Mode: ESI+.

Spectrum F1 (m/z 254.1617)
254.1612|100(C11H20N5O2+ (precursor)) 195.1127|76(C10H15N2O2+ loss of CH5N3) 194.1288|52(C10H16N3O+ loss of CH4N2O) 167.1178|15(C9H15N2O+ loss of C2H5N3O) 237.1342|6(C11H17N4O2+ loss of NH3)
70.0654|6(C4H8N+ loss of C7H12N4O2) 166.1343|5(C9H16N3+ loss of C2H4N2O2) 220.1083|5 146.0602|4(C9H8NO+ loss of C2H12N4O) 125.0710|4(C6H9N2O+ loss of C5H11N3O)
172.0756|3 98.0601|2
Assignment: [M+H]+ of C11H19N5O2; a weak lead is Verpacamide A, NC(N)=NCCCC1NC(=O)C2CCCN2C1=O or something close to it. Eluted at 0.4 min.
Structure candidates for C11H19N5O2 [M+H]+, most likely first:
- 0.59 Verpacamide A, NC(N)=NCCCC1NC(=O)C2CCCN2C1=O
- 0.41 other

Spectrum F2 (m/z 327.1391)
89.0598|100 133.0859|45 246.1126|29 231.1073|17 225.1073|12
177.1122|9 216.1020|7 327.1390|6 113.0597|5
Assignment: By mass alone: 133.0859 C6H13O3+, 89.0598 C4H9O2+. Ranked ion formulas (unconfirmed): C13H28O5PS+, score 0.13. Eluted at 0.5 min.

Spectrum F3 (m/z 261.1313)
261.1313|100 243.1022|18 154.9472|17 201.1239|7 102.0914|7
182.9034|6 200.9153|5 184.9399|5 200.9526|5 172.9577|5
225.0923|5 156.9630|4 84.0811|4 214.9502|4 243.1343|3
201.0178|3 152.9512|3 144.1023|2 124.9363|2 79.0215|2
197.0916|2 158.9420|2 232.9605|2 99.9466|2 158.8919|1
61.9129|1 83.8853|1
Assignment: By mass alone: 144.1023 C7H14NO2+, 102.0914 C5H12NO+, 84.0811 C5H10N+. Eluted at 0.5 min.

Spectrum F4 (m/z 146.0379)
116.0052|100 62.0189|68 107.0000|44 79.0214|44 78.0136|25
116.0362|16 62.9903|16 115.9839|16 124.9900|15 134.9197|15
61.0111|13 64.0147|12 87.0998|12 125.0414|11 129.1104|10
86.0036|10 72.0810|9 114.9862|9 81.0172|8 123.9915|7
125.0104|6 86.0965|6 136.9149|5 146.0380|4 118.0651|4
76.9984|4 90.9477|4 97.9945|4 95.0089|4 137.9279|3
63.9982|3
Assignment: No annotation. Eluted at 0.5 min.

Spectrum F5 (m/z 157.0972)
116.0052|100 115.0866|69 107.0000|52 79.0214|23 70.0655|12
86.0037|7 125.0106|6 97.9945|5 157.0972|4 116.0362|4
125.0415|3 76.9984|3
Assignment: Ion C7H13N2O2+, likely [M+H]+ of C7H12N2O2; structure open. Much of the strong signal is not assigned to this ion. Eluted at 0.5 min.

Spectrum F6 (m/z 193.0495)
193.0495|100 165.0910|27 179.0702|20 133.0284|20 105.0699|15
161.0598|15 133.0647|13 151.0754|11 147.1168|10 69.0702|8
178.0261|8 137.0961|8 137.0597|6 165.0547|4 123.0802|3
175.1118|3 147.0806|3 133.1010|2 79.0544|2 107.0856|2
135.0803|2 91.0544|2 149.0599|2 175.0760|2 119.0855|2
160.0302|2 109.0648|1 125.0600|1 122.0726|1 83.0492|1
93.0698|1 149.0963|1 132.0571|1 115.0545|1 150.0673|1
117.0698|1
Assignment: Tentative composition C10H9O4+. Eluted at 0.6 min.

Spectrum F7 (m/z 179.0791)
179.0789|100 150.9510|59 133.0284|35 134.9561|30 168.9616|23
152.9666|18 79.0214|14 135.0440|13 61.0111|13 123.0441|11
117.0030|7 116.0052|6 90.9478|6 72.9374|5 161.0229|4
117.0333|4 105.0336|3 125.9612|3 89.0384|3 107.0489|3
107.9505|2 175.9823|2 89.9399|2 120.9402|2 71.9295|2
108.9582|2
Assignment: Not annotated. Eluted at 0.6 min.

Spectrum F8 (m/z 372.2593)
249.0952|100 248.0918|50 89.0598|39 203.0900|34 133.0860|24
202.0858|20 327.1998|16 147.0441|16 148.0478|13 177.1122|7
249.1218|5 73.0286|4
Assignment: By mass alone: 133.0860 C6H13O3+, 89.0598 C4H9O2+. Eluted at 0.6 min.

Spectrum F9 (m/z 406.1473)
220.0968|100(C12H14NO3+ loss of C6H11NaO5) 406.1468|42(C18H25NNaO8+ (precursor)) 188.0705|33(C11H10NO2+) 242.0784|22(C12H13NNaO3+ loss of C6H12O5) 160.0757|17(C10H10NO+)
190.0858|5(C11H12NO2+)
Assignment: Tentative composition C18H25NNaO8+. This ion alone may not settle the call. Eluted at 0.6 min.

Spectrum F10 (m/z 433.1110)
433.1102|100(C19H22NaO10+ (precursor)) 271.0575|50(C13H12NaO5+ loss of C6H10O5) 422.2023|5 189.0080|4 84.9979|4
Assignment: Ion C19H22NaO10+, likely [M+Na]+ of C19H22O10; structure open. Eluted at 0.7 min.
Structure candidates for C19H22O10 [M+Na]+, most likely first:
- 0.12 aloenin, COc1cc(-c2c(C)cc(O)cc2OC2OC(CO)C(O)C(O)C2O)oc(=O)c1
- 0.04 Cc1c(CCC(=O)O)c(=O)oc2cc(OC3OC(CO)C(O)C(O)C3O)ccc12
- 0.03 COC(=O)C=C1C=C(OC2OC(CO)C(O)C(O)C2O)c2c(C)cc(O)cc2O1
- 0.81 other

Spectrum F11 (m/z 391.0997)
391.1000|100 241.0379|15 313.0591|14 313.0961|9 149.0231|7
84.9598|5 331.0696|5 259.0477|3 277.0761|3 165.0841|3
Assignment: Tentative composition C17H20NaO9+. This scan alone may not settle the call. Eluted at 0.7 min.

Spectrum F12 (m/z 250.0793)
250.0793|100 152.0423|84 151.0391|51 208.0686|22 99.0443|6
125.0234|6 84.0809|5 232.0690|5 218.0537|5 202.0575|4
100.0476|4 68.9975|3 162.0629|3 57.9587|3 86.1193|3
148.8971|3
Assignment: Neutral losses: C2H2O to 208.0686. By mass alone: 125.0234 C6H5O3+, 99.0443 C5H7O2+, 84.0809 C5H10N+. Eluted at 0.8 min.

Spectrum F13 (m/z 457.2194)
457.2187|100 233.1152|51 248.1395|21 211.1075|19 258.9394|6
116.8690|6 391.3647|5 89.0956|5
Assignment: No annotation. Eluted at 1.7 min.

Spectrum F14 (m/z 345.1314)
345.1306|100(C17H22NaO6+ (precursor)) 208.0711|49 193.0472|32(C8H10NaO4+ loss of C9H12O2) 177.0524|26(C8H10NaO3+ loss of C9H12O3) 160.0492|8(C8H9NaO2+•)
81.8716|7 84.8844|6
Assignment: [M+Na]+ of C17H22O6, probably COC1(C)C(O)C(=O)C(C)=C(Oc2cc(C)cc(O)c2C)C1O. Eluted at 2.2 min.
Structure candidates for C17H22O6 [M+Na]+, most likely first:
- 0.72 COC1(C)C(O)C(=O)C(C)=C(Oc2cc(C)cc(O)c2C)C1O
- 0.28 other

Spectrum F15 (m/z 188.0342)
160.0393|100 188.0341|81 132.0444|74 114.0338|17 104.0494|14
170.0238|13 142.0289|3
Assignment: Reads as calcium adduct ion (CaC4H10N3O3+). Eluted at 3.4 min.

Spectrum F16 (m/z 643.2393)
285.0753|100(C16H13O5+) 267.0648|44(C16H11O4+) 107.0493|36(C7H7O+) 147.0442|31(C9H7O2+) 257.0809|21(C15H13O4+)
341.1373|20 235.0957|18(C13H15O4+) 179.0336|16(C9H7O4+) 163.0388|16(C9H7O3+) 119.0493|16(C8H7O+)
299.1281|10(C18H19O4+) 239.0712|9(C15H11O3+) 243.0654|8(C14H11O4+) 69.0702|8(C5H9+) 215.0714|6
151.0398|6(C8H7O3+)
Assignment: Tentative composition C33H39O13+. Eluted at 3.8 min.

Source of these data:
MS platform: Q Exactive
Preparation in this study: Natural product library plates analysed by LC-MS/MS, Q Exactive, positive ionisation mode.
This injection: material: natural product library plate; method: Q Exactive, positive mode
Data set: NIH NPAC ACONN Natural Products - Q-Exactive - Positive
Tags: Natural Products
MassIVE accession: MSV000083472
